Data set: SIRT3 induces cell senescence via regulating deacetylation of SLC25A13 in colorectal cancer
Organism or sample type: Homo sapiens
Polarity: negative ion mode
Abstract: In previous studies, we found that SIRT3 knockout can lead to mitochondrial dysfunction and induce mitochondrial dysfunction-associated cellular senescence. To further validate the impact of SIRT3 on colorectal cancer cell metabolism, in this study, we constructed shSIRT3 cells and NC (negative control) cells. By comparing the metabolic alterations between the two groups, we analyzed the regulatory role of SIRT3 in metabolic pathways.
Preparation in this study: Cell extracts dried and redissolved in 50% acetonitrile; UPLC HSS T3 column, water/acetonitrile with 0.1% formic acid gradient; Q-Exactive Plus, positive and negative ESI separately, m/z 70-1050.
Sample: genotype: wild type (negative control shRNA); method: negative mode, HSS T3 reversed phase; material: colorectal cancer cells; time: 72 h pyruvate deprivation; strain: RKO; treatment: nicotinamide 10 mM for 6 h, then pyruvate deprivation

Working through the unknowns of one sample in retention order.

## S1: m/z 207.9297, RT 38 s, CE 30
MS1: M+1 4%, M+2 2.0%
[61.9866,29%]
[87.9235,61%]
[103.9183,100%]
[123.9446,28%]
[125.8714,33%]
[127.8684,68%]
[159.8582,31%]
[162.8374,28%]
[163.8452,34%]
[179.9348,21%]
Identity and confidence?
Reads as inorganic or metal-containing ion. Confidence 0.80.

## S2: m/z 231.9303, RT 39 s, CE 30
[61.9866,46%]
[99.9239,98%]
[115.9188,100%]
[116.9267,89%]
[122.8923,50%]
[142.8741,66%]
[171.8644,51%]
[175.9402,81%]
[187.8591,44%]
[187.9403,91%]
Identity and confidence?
Reads as inorganic or metal-containing ion. Confidence 0.80.

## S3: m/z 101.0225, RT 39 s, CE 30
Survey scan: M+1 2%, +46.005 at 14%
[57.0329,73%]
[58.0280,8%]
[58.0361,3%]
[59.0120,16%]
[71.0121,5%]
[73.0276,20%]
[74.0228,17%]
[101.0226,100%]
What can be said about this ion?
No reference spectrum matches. Formula: undetermined. Neutral losses: CO to 73.0276, C2H2O to 59.0120, CO2 to 57.0329.

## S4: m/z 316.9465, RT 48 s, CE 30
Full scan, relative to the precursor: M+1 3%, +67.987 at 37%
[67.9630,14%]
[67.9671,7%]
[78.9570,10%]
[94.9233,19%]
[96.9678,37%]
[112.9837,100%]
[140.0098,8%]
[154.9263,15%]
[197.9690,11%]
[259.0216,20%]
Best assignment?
Reads as inorganic or metal-containing ion. Confidence 0.80.

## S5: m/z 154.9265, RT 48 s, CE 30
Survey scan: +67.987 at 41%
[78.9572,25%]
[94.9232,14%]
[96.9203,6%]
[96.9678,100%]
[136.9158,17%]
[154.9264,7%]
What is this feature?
Reads as inorganic or metal-containing ion. Confidence 0.80.

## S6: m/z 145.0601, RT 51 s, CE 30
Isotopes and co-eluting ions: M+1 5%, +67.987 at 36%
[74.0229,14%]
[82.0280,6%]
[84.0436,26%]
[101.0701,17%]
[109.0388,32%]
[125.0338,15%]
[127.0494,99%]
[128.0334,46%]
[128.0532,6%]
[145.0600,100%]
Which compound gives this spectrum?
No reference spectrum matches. Formula: undetermined. Neutral losses: NH3 to 128.0334, H2O to 127.0494, 2 H2O to 109.0388, CO2 to 101.0701.

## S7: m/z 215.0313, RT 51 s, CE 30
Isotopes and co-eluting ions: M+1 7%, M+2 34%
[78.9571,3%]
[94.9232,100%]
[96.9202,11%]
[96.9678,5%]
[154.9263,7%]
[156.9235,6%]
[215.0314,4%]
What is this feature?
Reads as inorganic or metal-containing ion. Confidence 0.80.

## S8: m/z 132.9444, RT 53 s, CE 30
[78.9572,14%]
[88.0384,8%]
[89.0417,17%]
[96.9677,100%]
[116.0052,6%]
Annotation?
Reads as inorganic or metal-containing ion. This scan alone may not settle the call. Confidence 0.78.

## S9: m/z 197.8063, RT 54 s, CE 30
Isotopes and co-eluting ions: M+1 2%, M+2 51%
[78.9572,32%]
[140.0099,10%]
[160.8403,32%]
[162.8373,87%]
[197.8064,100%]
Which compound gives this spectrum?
Reads as inorganic or metal-containing ion. This scan alone may not settle the call. Confidence 0.78.

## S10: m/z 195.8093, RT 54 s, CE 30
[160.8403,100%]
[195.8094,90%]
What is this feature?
Reads as inorganic or metal-containing ion. Confidence 0.80. The spectrum may be mixed.

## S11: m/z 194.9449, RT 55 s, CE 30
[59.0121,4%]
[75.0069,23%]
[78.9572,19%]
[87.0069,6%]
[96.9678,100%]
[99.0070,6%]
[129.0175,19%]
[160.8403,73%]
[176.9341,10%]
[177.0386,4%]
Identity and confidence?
Reads as salt cluster ion (C2H5O6PK-). Confidence 0.97. The spectrum may be mixed.

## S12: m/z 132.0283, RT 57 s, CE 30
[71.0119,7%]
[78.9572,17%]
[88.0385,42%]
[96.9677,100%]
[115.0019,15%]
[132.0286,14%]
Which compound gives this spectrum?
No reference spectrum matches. Formula: undetermined. Neutral losses: NH3 to 115.0019, CO2 to 88.0385.

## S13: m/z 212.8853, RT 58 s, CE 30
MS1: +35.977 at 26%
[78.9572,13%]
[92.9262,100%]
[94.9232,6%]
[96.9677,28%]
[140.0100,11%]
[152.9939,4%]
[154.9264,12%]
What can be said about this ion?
Reads as inorganic or metal-containing ion. Confidence 0.80.

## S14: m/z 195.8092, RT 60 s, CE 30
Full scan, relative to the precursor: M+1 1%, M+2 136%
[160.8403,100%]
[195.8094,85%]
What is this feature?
Reads as inorganic or metal-containing ion. Confidence 0.80.

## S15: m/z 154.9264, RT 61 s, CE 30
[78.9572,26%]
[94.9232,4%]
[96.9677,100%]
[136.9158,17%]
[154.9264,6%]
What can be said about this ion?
Reads as inorganic or metal-containing ion. Confidence 0.80.

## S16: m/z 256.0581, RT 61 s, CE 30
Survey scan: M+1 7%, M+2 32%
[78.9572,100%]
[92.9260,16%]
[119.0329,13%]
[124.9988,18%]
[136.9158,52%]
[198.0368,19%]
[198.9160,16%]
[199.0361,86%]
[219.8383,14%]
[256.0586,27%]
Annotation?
Ion formula C8H15ClNO6-; adduct and structure open. This scan alone may not settle the call. Some main peaks are unassigned, so the spectrum may be mixed.

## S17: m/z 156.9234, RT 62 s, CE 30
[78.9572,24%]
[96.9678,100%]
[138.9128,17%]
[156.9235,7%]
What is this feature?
Reads as inorganic or metal-containing ion. Confidence 0.80.

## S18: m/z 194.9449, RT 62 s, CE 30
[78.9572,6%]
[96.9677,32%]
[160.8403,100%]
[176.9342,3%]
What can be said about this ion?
Reads as inorganic or metal-containing ion. Confidence 0.80.

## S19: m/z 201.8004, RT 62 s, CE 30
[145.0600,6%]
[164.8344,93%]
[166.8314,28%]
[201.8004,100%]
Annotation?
Reads as inorganic or metal-containing ion. Confidence 0.80.

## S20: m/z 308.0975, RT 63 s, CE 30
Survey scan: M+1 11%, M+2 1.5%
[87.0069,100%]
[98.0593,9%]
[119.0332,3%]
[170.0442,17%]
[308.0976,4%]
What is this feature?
Ion formula C11H18NO9-; adduct and structure open. This scan alone may not settle the call. Some main peaks are unassigned, so the spectrum may be mixed.

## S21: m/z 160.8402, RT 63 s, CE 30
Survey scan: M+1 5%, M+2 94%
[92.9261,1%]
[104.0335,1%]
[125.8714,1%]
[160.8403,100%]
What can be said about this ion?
Reads as inorganic or metal-containing ion. Confidence 0.80.

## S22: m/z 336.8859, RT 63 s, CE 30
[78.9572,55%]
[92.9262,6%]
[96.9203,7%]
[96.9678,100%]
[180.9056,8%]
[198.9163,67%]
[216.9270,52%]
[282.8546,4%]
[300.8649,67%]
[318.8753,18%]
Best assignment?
Reads as inorganic or metal-containing ion. Confidence 0.80.

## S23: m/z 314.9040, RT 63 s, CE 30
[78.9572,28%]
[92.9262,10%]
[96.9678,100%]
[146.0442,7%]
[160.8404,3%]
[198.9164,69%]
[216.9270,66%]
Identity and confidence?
Reads as inorganic or metal-containing ion. Confidence 0.80.

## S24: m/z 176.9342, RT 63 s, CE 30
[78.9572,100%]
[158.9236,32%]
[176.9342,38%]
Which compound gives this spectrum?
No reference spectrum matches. Formula: undetermined. Neutral losses: H2O to 158.9236, H3PO4 to 78.9572.

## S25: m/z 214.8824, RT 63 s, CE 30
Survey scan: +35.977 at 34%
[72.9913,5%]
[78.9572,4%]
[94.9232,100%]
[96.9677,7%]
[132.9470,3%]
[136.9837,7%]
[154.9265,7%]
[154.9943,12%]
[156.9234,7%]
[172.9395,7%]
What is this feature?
Reads as inorganic or metal-containing ion. Confidence 0.80.

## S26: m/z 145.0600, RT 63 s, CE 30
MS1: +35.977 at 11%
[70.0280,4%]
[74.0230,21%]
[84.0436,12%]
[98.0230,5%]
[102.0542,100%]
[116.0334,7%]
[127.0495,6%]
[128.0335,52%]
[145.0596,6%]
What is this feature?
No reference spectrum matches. Formula: undetermined. Neutral losses: NH3 to 128.0335, HNCO to 102.0542.

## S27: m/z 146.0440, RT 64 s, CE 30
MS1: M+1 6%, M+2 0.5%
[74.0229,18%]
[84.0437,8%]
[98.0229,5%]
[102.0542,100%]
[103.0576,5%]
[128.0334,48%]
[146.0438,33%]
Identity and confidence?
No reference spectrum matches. Formula: undetermined. Neutral losses: H2O to 128.0334, CO2 to 102.0542.

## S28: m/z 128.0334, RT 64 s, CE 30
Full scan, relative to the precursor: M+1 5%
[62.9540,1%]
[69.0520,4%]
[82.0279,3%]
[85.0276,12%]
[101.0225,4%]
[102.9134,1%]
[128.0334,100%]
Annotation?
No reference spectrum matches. Formula: undetermined. Neutral losses: HCN to 101.0225, HNCO to 85.0276, CH2O2 to 82.0279.

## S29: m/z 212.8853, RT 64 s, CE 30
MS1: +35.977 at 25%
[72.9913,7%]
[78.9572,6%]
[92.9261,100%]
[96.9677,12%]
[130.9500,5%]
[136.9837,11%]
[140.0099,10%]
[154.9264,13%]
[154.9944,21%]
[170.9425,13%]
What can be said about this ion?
Reads as inorganic or metal-containing ion. Confidence 0.80.

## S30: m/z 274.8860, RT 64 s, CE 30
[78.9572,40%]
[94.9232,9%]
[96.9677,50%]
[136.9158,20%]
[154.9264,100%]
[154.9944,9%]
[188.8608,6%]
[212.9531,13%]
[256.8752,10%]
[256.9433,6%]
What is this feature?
Reads as inorganic or metal-containing ion. Confidence 0.80.
